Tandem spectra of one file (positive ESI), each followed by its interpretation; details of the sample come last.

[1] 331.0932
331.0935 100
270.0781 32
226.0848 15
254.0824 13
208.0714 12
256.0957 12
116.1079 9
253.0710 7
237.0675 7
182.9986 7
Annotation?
Ion formula probably C16H15N2O6+. tR 3.0 min.

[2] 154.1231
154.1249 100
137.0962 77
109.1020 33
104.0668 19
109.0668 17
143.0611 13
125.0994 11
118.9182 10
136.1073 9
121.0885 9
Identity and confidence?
Mass differences fit NH3 to 137.0962, CH3NO to 109.1020. By mass alone: 137.0962 C9H13O+. No formula scored well. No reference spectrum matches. tR 3.3 min.

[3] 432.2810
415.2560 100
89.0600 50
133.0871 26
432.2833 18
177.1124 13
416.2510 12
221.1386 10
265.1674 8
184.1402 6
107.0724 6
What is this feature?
Ion formula probably C18H42NO10+. This spectrum alone may not be enough to confirm it. tR 3.0 min.

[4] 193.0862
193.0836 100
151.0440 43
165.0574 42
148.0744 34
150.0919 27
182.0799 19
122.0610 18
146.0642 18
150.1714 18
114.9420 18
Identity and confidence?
Ion formula probably C11H13O3+. This scan alone may not settle the call. tR 3.4 min.

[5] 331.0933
331.0924 100 C16H15N2O6+ precursor
270.0765 34 C15H12NO4+ (loss of CH3NO2)
254.0815 20 C15H12NO3+ (loss of CH3NO3)
226.0807 7
268.0966 7
198.0884 6
147.1039 5
183.0764 5 C8H11N2O3+ (loss of C8H4O3)
238.1658 5
173.1318 5
What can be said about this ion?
Tentatively COC(=O)c1c(C)nc(C)c(C(=O)O)c1-c1ccccc1[N+](=O)[O-] (C16H14N2O6, [M+H]+). tR 3.0 min.
Ranked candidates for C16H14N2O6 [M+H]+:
  COC(=O)c1c(C)nc(C)c(C(=O)O)c1-c1ccccc1[N+](=O)[O-]: 0.50
  none of these: 0.50

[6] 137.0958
137.0970 100 C9H13O+ precursor
109.0653 91 C7H9O+ (loss of C2H4)
109.1010 16 C8H13+ (loss of CO)
81.0727 14
127.0332 9
91.0555 7
129.0546 6
107.0493 6 C7H7O+ (loss of C2H6)
122.0353 6
97.9894 6
Best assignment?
Ion C9H13O+, likely [M+H]+ of C9H12O; structure open. This scan alone may not settle the call. tR 3.3 min.
Ranked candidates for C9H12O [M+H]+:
  4-Methylphenetole, CCOc1ccc(C)cc1: 0.10
  7-methyl-4,5,6,7-tetrahydro-1-benzofuran, CC1CCCc2ccoc21: 0.03
  4,6-dimethylbicyclo[3.1.1]hept-3-en-2-one, CC1=CC(=O)C2CC1C2C: 0.03
  none of these: 0.84

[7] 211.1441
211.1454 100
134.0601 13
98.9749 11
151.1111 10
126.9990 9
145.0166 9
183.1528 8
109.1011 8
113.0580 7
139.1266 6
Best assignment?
Ion formula C11H19N2O2+; adduct and structure open. tR 2.9 min.

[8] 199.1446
172.1333 100 C9H18NO2+ (loss of HCN)
199.1443 26 C10H19N2O2+ precursor
153.0867 13
182.1347 9
183.1478 9
110.9760 9
187.0059 8
98.1044 8
173.1299 7
105.0680 7
Annotation?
Ion formula probably C10H19N2O2+. This scan alone may not settle the call. tR 3.2 min.

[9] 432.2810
415.2544 100 C18H39O10+ (loss of NH3)
133.0872 29
432.2822 19 C18H42NO10+ precursor
89.0592 15 C4H9O2+
312.0888 11
216.0563 10
175.0716 9
138.0975 9
227.9960 9
325.1363 9
Annotation?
Likely Nonaethylene glycol, OCCOCCOCCOCCOCCOCCOCCOCCOCCO (C18H38O10, [M+NH4]+). Likely class: Organooxygen compounds. This scan alone may not settle the call. tR 3.0 min.
Ranked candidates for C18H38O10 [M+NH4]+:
  Nonaethylene glycol, OCCOCCOCCOCCOCCOCCOCCOCCOCCO: 0.78
  none of these: 0.22

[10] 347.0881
251.0580 100 C15H9NO3+•
222.0552 93 C14H8NO2+ (loss of C2H7NO5)
347.0889 59 C16H15N2O7+ precursor
223.0571 23
166.0655 17 C12H8N+ (loss of C4H7NO7)
297.0526 10
194.0653 8
315.0618 7 C15H11N2O6+ (loss of CH4O)
329.0766 7 C16H13N2O6+ (loss of H2O)
212.0728 7
What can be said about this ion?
[M+H]+ of C16H14N2O7; a weak lead is COC(=O)c1c(C)nc(CO)c(C(=O)O)c1-c1ccccc1[N+](=O)[O-] or something close to it. Likely class: Benzene and substituted derivatives. tR 3.2 min.
Ranked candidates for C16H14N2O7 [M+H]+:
  COC(=O)c1c(C)nc(CO)c(C(=O)O)c1-c1ccccc1[N+](=O)[O-]: 0.35
  COC(=O)c1c(C)nc(CO)c(C(=O)O)c1-c1cccc([N+](=O)[O-])c1 (in silico): 0.04
  none of these: 0.61

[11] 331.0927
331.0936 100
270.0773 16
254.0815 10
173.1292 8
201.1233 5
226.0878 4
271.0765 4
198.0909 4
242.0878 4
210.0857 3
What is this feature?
Ion C16H15N2O6+, likely [M+H]+ of C16H14N2O6; structure open. tR 3.1 min.

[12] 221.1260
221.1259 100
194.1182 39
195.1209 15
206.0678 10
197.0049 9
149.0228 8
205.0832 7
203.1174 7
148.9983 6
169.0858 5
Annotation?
Ion formula probably C10H18N2NaO2+. Another ion of the same compound would help confirm this. tR 3.2 min.

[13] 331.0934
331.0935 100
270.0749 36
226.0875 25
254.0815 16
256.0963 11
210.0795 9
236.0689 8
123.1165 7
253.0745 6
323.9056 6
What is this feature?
Ion formula probably C16H15N2O6+. This scan alone may not settle the call. tR 3.0 min.

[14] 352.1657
120.0805 100 C8H10N+
352.1670 56 C20H22N3O3+ precursor
205.0980 53 C11H13N2O2+ (loss of C9H9NO)
188.0698 43 C11H10NO2+ (loss of C9H12N2O)
206.1035 10
175.0862 10 C10H11N2O+ (loss of C10H11NO2)
146.0613 10
159.0934 9
169.0750 5
143.0964 5
Best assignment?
[M+H]+ of C20H21N3O3; a weak lead is H-phe-trp-oh, NC(Cc1ccccc1)C(=O)NC(Cc1c[nH]c2ccccc12)C(=O)O or something close to it. This scan alone may not settle the call. tR 3.3 min.
Ranked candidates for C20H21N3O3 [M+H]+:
  H-phe-trp-oh, NC(Cc1ccccc1)C(=O)NC(Cc1c[nH]c2ccccc12)C(=O)O: 0.39
  none of these: 0.61

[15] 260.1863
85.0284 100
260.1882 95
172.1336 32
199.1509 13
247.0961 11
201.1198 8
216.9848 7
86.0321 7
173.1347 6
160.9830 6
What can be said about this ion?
By mass alone: 172.1336 C9H18NO2+, 85.0284 C4H5O2+. Tentative formulas, best first: C13H26NO4+ (29% of fragment height). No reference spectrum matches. tR 3.2 min.

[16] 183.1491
156.1391 100 C9H18NO+ (loss of HCN)
183.1478 55 C10H19N2O+ precursor
159.9722 35
141.9575 30
97.9670 14
111.9485 11
119.0108 10
98.9842 9
90.9477 9
111.0428 8
Identity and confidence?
Ion C10H19N2O+, likely [M+H]+ of C10H18N2O; structure open. This scan alone may not settle the call. tR 3.1 min.

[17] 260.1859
260.1863 100 C13H26NO4+ precursor
85.0287 63 C4H5O2+ (loss of C9H21NO2)
201.1149 19
199.1447 10
172.1331 10 C9H18NO2+ (loss of C4H8O2)
202.1178 7
220.0341 6
128.9780 6
199.0534 6
89.0653 5
Identity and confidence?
Ion formula probably C13H26NO4+. tR 3.2 min.

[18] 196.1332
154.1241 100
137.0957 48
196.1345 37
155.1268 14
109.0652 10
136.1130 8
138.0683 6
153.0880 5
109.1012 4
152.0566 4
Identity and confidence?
Ion formula C11H18NO2+; adduct and structure open. This scan alone may not settle the call. tR 3.2 min.

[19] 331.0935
331.0930 100 C16H15N2O6+ precursor
270.0762 44 C15H12NO4+ (loss of CH3NO2)
226.0848 11
137.0583 9
271.0811 6
224.0689 5 C11H12O5+•
252.0606 5
255.0860 5
242.0805 5 C14H12NO3+ (loss of C2H3NO3)
196.0658 5
What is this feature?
Ion formula probably C16H15N2O6+. This scan alone may not settle the call. tR 3.0 min.
Ranked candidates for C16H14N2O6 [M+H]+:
  COC(=O)c1c(C)nc(C)c(C(=O)O)c1-c1ccccc1[N+](=O)[O-]: 0.25
  COc1ccc(C(CC(=O)O)C[N+](=O)[O-])c2c1oc1ccncc12: 0.03
  none of these: 0.72

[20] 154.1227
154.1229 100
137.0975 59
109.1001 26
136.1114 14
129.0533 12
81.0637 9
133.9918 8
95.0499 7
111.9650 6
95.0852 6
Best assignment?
Ion formula C9H16NO+; adduct and structure open. tR 3.2 min.

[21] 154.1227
154.1236 100 C9H16NO+ precursor
137.0961 38 C9H13O+ (loss of NH3)
109.1012 31 C8H13+ (loss of CH3NO)
136.1134 16
138.0975 8
148.9750 8
82.0744 6
109.0693 6
138.0302 6
77.0376 6 C6H5+ (loss of C3H11NO)
Annotation?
Ion C9H16NO+, likely [M+H]+ of C9H15NO; structure open. tR 3.3 min.
Ranked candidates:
  gabapentin, NCC1(CC(=O)O)CCCCC1 as [M+H-H2O]+: 0.07
  2,2,5,5-tetramethyl-1H-pyrrole-3-carbaldehyde, CC1(C)C=C(C=O)C(C)(C)N1 as [M+H]+: 0.04
  none of these: 0.89

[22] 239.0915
239.0922 100 C12H15O5+ precursor
193.0862 89 C11H13O3+ (loss of CH2O2)
179.0707 75 C10H11O3+ (loss of C2H4O2)
221.0824 18
194.0894 14
165.0544 13 C9H9O3+ (loss of C3H6O2)
180.0763 9
147.0451 4
133.0664 4
147.0796 4 C10H11O+ (loss of C2H4O4)
Annotation?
Ion C12H15O5+, likely [M+H]+ of C12H14O5; structure open. tR 3.4 min.
Ranked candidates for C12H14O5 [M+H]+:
  3-carboxy-4-methyl-5-propylene-2-furanpropanoic acid, CC=Cc1oc(CCC(=O)O)c(C(=O)O)c1C: 0.32
  3,4-dimethyl-5-carboxyethyl-2-furanacrylic acid, Cc1c(C=CC(=O)O)oc(CCC(=O)O)c1C: 0.05
  none of these: 0.63

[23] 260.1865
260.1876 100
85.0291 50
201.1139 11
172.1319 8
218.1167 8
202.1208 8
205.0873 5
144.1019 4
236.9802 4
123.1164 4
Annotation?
Mass differences fit C3H9N to 201.1139. By mass alone: 144.1019 C7H14NO2+, 123.1164 C9H15+. No formula scored well. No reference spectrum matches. tR 3.2 min.

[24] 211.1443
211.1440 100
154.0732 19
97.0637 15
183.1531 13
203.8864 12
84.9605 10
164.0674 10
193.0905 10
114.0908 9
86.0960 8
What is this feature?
[M+H]+ of C11H18N2O2; a weak lead is Cyclo(proline-leucine), CC(C)CC1NC(=O)C2CCCN2C1=O or something close to it. tR 3.0 min.

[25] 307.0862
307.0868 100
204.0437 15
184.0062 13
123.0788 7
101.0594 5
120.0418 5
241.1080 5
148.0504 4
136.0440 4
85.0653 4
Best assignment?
Ion formula probably C13H15N4O3S+. tR 2.9 min.

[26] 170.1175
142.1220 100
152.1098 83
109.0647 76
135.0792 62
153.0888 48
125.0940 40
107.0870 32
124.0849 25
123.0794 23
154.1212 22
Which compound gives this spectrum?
Mass differences fit CO to 142.1220, H2O + NH3 to 135.0792. By mass alone: 109.0647 C7H9O+. No formula scored well. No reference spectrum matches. tR 3.0 min.

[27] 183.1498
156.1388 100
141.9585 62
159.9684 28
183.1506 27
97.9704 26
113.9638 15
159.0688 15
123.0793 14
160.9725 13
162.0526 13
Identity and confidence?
Ion formula C10H19N2O+; adduct and structure open. This scan alone may not settle the call. Much of the strong signal is not assigned to this ion. tR 3.1 min.

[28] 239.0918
239.0923 100 C12H15O5+ precursor
193.0862 80 C11H13O3+ (loss of CH2O2)
179.0707 72 C10H11O3+ (loss of C2H4O2)
221.0823 18
165.0546 12 C9H9O3+ (loss of C3H6O2)
180.0740 11
194.0899 10
147.0804 4 C10H11O+ (loss of C2H4O4)
147.0462 3
177.0918 3
Best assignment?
Ion C12H15O5+, likely [M+H]+ of C12H14O5; structure open. tR 3.4 min.
Ranked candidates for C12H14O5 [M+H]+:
  3-carboxy-4-methyl-5-propylene-2-furanpropanoic acid, CC=Cc1oc(CCC(=O)O)c(C(=O)O)c1C: 0.32
  3,4-dimethyl-5-carboxyethyl-2-furanacrylic acid, Cc1c(C=CC(=O)O)oc(CCC(=O)O)c1C: 0.05
  none of these: 0.63

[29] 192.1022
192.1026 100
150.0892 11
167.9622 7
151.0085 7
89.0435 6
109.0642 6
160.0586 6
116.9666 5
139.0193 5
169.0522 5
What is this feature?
Ion formula probably C11H14NO2+. This scan alone may not settle the call. tR 3.3 min.

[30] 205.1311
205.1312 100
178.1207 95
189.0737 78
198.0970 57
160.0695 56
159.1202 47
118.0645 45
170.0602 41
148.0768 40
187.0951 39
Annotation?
Ion formula C10H18N2NaO+; adduct and structure open. This scan alone may not settle the call. Much of the strong signal is not assigned to this ion. tR 3.1 min.

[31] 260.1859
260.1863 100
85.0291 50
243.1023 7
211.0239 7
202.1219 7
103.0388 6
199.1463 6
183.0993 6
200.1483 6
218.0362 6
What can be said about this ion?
Ion formula C13H26NO4+; adduct and structure open. tR 3.1 min.

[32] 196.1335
154.1230 100 C9H16NO+ (loss of C2H2O)
196.1335 53 C11H18NO2+ precursor
137.0960 52 C9H13O+ (loss of C2H5NO)
109.0652 14 C7H9O+ (loss of C4H9NO)
136.1103 9
155.1261 7
138.0979 7
109.0997 6
110.0675 4
Identity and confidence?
Ion formula C11H18NO2+; adduct and structure open. This scan alone may not settle the call. tR 3.2 min.

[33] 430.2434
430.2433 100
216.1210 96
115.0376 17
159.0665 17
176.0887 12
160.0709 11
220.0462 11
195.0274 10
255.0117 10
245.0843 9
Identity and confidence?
Ion formula probably C21H36NO8+. This scan alone may not settle the call. tR 3.4 min.

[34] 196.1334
154.1235 100 C9H16NO+ (loss of C2H2O)
196.1344 49 C11H18NO2+ precursor
137.0964 35 C9H13O+ (loss of C2H5NO)
109.0658 14
155.1259 11
136.1162 9
138.0993 6
109.1010 6 C8H13+ (loss of C3H5NO2)
110.1016 5
110.0684 4
What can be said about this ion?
Ion formula C11H18NO2+; adduct and structure open. This scan alone may not settle the call. tR 3.2 min.

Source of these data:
Organism: Homo sapiens
Acquired on: maXis 4G
Preparation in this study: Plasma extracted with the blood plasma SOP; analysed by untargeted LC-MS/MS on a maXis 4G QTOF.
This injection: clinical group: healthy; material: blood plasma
Data set: Nobel twin study blood plasma
MassIVE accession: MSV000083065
